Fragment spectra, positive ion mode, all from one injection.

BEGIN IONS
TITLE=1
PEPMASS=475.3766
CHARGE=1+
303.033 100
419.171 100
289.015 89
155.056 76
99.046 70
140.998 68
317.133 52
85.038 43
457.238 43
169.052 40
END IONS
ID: Best ion formula, uncertain: C30H51O4+. A better scan would help confirm this. Much of the strong signal is not assigned to this ion. Retention 1051 s.

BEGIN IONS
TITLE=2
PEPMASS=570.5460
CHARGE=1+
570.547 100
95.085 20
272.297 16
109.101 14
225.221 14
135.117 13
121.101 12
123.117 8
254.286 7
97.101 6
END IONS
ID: Low-mass fragments fit 135.117 C10H15+, 123.117 C9H15+, 121.101 C9H13+, 109.101 C8H13+, 97.101 C7H13+, 95.085 C7H11+. Retention 1036 s.

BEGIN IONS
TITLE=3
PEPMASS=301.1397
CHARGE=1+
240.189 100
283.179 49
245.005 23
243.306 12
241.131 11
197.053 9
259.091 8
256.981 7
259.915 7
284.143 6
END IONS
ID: Best ion formula, uncertain: C16H22NaO4+. A better scan would help confirm this. Retention 1087 s.

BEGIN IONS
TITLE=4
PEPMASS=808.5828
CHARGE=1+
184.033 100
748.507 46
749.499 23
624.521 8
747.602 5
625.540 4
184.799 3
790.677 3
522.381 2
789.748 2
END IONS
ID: Best ion formula, uncertain: C46H83NO8P+. A better scan would help confirm this. Retention 1144 s.

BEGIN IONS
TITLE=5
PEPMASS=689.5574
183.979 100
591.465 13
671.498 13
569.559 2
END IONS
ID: Best ion formula, uncertain: C38H78N2O6P+. Retention 1029 s.

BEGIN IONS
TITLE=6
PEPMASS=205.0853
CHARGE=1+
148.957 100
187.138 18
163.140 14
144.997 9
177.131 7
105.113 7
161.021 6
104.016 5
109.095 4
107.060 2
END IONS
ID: Best ion formula, uncertain: C12H13O3+. A better scan would help confirm this. Much of the strong signal is not assigned to this ion. Retention 1021 s.

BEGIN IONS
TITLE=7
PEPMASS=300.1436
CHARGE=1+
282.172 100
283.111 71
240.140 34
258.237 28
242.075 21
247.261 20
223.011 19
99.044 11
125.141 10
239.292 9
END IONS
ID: Low-mass fragments fit 99.044 C5H7O2+. Retention 1040 s.

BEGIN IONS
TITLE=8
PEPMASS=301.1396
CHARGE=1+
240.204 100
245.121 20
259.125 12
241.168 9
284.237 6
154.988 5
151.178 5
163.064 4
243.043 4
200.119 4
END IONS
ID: The ion is C16H22NaO4+. Another ion of the same compound would help confirm this. Retention 1134 s.

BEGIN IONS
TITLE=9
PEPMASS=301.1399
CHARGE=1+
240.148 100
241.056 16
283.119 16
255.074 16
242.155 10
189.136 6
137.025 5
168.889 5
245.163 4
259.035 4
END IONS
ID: Best ion formula, uncertain: C16H22NaO4+. A better scan would help confirm this. (p = 0.68). Retention 1065 s.
Assigned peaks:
m/z 240.148 C15H21NaO+•

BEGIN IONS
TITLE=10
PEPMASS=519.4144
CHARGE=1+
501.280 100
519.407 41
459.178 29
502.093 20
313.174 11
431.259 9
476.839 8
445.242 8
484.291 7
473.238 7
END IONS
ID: Best ion formula, uncertain: C31H55N2O4+. A better scan would help confirm this. Much of the strong signal is not assigned to this ion. Retention 1015 s.

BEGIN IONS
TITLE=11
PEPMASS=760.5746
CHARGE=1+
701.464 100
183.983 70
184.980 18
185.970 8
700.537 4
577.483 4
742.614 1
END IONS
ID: Best ion formula, uncertain: C42H81NO8P+. The selected precursor is its M+2 isotope peak. Retention 1147 s.

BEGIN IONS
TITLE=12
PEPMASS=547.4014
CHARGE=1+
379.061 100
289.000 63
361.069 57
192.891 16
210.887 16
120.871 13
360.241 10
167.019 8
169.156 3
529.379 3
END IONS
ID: Best ion formula, uncertain: C30H59O6S+. A better scan would help confirm this. Much of the strong signal is not assigned to this ion. Retention 1010 s.

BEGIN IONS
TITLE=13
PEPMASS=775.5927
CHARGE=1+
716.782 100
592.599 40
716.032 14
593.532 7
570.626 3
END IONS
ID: Best ion formula, uncertain: C42H84N2O8P+. A better scan would help confirm this. Much of the strong signal is not assigned to this ion. Retention 1158 s.

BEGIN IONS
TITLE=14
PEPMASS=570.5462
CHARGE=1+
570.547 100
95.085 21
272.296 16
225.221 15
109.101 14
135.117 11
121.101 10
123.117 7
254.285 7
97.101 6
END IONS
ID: Low-mass fragments fit 135.117 C10H15+, 123.117 C9H15+, 121.101 C9H13+, 109.101 C8H13+, 97.101 C7H13+, 95.085 C7H11+. Retention 1053 s.

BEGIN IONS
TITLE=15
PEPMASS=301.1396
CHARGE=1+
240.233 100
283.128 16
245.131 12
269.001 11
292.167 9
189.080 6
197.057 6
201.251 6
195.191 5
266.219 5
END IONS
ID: The ion is C16H22NaO4+. Another ion of the same compound would help confirm this. Retention 1000 s.

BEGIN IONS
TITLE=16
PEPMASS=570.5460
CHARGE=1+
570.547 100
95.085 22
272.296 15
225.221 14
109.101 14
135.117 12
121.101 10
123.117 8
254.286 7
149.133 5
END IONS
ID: Low-mass fragments fit 149.133 C11H17+, 135.117 C10H15+, 123.117 C9H15+, 121.101 C9H13+, 109.101 C8H13+, 95.085 C7H11+. Retention 1062 s.

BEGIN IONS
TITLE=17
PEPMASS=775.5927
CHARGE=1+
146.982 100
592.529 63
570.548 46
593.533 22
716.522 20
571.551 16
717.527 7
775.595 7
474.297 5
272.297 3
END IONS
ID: Best ion formula, uncertain: C42H84N2O8P+. A better scan would help confirm this. (p = 0.82). Retention 1158 s.
Assigned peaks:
m/z 474.297 C24H45NO6P+
m/z 592.529 C37H70NO4+
m/z 716.522 C39H75NO8P+ (C3H9N lost)
m/z 775.595 precursor

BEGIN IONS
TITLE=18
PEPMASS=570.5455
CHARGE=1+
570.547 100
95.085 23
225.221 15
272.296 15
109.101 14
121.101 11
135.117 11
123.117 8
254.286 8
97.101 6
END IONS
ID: Low-mass fragments fit 135.117 C10H15+, 123.117 C9H15+, 121.101 C9H13+, 109.101 C8H13+, 97.101 C7H13+, 95.085 C7H11+. Retention 1070 s.

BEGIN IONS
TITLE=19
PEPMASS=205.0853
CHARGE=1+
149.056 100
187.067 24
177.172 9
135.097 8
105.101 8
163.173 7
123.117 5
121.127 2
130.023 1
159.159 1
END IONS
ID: Best ion formula, uncertain: C12H13O3+. A better scan would help confirm this. Much of the strong signal is not assigned to this ion. Retention 1009 s.

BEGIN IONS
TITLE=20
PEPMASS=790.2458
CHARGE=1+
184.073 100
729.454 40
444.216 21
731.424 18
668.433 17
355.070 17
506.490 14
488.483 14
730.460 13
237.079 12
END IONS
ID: Likely siloxane background ion. A better scan would help confirm this. (p = 0.93). Retention 1029 s.

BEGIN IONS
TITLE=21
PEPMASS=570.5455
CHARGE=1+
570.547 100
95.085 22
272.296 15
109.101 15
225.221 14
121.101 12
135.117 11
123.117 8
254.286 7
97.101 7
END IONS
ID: Low-mass fragments fit 135.117 C10H15+, 123.117 C9H15+, 121.101 C9H13+, 109.101 C8H13+, 97.101 C7H13+, 95.085 C7H11+. Retention 1028 s.

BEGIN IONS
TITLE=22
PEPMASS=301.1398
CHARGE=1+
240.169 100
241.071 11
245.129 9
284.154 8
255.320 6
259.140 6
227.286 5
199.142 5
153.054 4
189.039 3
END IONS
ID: The ion is C16H22NaO4+. Another ion of the same compound would help confirm this. Retention 1023 s.

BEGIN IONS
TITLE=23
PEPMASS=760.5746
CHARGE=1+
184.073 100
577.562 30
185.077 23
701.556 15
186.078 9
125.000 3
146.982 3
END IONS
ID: Best ion formula, uncertain: C42H81NO8P+. The selected precursor is its M+2 isotope peak. (p = 0.53). Retention 1147 s.

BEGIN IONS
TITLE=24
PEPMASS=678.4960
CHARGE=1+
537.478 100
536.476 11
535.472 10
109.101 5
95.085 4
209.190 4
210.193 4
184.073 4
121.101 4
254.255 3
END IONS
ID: Best ion formula, uncertain: C36H71NO8P+. The selected precursor is its M+2 isotope peak. (p = 0.59). Retention 1083 s.

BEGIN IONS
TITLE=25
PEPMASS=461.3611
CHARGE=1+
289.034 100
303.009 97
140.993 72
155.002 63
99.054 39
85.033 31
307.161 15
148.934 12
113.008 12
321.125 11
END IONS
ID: The ion is C29H49O4+. A better scan would help confirm this. Much of the strong signal is not assigned to this ion. Retention 1006 s.

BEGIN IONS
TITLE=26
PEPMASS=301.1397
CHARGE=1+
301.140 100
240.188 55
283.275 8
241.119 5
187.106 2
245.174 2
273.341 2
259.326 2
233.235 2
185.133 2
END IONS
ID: The ion is C16H22NaO4+. Another ion of the same compound would help confirm this. Retention 1159 s.

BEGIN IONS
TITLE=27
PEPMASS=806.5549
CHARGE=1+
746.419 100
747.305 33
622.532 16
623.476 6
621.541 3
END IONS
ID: The ion is C44H80NNaO8P+. The selected precursor is its M+2 isotope peak. Retention 1123 s.

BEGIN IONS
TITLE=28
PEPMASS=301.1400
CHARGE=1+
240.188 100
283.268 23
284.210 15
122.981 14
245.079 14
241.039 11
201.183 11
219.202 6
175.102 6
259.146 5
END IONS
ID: The ion is C16H22NaO4+. Another ion of the same compound would help confirm this. Retention 1048 s.

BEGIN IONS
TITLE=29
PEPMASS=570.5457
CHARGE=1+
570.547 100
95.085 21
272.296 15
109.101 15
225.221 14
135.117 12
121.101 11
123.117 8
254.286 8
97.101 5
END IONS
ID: Low-mass fragments fit 135.117 C10H15+, 123.117 C9H15+, 121.101 C9H13+, 109.101 C8H13+, 97.101 C7H13+, 95.085 C7H11+. Retention 1045 s.

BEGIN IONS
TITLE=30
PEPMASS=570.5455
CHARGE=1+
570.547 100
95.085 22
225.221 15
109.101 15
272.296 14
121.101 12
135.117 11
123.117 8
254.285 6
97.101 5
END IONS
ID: Candidate ion formulas, none certain: C35H72NO4+ (75% of fragment height). Low-mass fragments fit 135.117 C10H15+, 123.117 C9H15+, 121.101 C9H13+, 109.101 C8H13+, 97.101 C7H13+, 95.085 C7H11+. Retention 1017 s.

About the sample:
Instrument: LTQ Velos ETD
This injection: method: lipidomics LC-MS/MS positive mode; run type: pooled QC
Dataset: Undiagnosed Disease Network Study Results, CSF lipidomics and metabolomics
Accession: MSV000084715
